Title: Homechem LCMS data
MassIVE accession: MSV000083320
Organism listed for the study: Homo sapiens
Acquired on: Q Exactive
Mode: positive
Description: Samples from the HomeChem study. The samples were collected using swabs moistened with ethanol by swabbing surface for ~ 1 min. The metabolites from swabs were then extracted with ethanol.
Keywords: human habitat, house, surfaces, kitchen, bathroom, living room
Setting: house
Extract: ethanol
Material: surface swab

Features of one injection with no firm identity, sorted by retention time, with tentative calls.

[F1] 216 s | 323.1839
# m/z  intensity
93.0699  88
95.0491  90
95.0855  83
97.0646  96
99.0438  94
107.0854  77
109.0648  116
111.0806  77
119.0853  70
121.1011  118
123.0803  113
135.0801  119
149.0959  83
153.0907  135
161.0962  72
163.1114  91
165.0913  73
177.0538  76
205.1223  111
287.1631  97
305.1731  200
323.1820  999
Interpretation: Losses from the precursor: H2O to 305.1731, 2 H2O to 287.1631. Candidate ion formulas, none certain: C18H27O5+ (score 0.80, explains 93%). Under C18H27O5+: fragment formulas: 287.1631 C18H23O3+, 205.1223 C13H17O2+, 177.0538 C10H9O3+, 165.0913 C10H13O2+, 163.1114 C11H15O+, 161.0962 C11H13O+, 153.0907 C9H13O2+, 149.0959 C10H13O+, 123.0803 C8H11O+, 121.1011 C9H13+, 119.0853 C9H11+, 111.0806 C7H11O+, 109.0648 C7H9O+, 107.0854 C8H11+, 99.0438 C5H7O2+, 97.0646 C6H9O+, 95.0855 C7H11+, 95.0491 C6H7O+, 93.0699 C7H9+. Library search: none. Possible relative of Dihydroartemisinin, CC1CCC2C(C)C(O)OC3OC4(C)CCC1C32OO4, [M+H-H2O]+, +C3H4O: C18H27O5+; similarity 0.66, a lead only.

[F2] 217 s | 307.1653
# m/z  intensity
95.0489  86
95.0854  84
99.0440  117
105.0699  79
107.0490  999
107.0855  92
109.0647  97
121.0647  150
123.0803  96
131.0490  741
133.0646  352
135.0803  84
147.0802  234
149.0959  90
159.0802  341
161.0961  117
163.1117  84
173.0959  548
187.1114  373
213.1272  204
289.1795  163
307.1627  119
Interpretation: Small ions: 163.1117 C11H15O+, 149.0959 C10H13O+, 123.0803 C8H11O+, 121.0647 C8H9O+, 109.0647 C7H9O+, 107.0855 C8H11+, 107.0490 C7H7O+, 105.0699 C8H9+, 99.0440 C5H7O2+, 95.0854 C7H11+, 95.0489 C6H7O+. No formula scored well. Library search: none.

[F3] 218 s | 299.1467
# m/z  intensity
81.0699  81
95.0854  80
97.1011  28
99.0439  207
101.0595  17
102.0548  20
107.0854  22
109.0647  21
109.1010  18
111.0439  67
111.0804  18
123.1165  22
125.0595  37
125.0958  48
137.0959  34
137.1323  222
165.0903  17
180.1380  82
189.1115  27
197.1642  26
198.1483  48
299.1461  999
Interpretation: Best ion formula, uncertain: C13H24NaO6+. This ion alone may not settle the call.
Peak formulas, by exact mass: 299.1461 = C13H24NaO6+ (precursor); 189.1115 = C9H17O4+ (C4H7NaO2 lost); 165.0903 = C10H13O2+ (C3H11NaO4 lost); 137.1323 = C10H17+ (C3H7NaO6 lost); 137.0959 = C9H13O+ (C4H11NaO5 lost); 125.0595 = C7H9O2+ (C6H15NaO4 lost); 123.1165 = C9H15+ (C4H9NaO6 lost); 111.0804 = C7H11O+ (C6H13NaO5 lost); 111.0439 = C6H7O2+ (C7H17NaO4 lost); 109.1010 = C8H13+ (C5H11NaO6 lost); 109.0647 = C7H9O+ (C6H15NaO5 lost); 107.0854 = C8H11+ (C5H13NaO6 lost); 101.0595 = C5H9O2+ (C8H15NaO4 lost); 99.0439 = C5H7O2+; 97.1011 = C7H13+; 95.0854 = C7H11+; 81.0699 = C6H9+
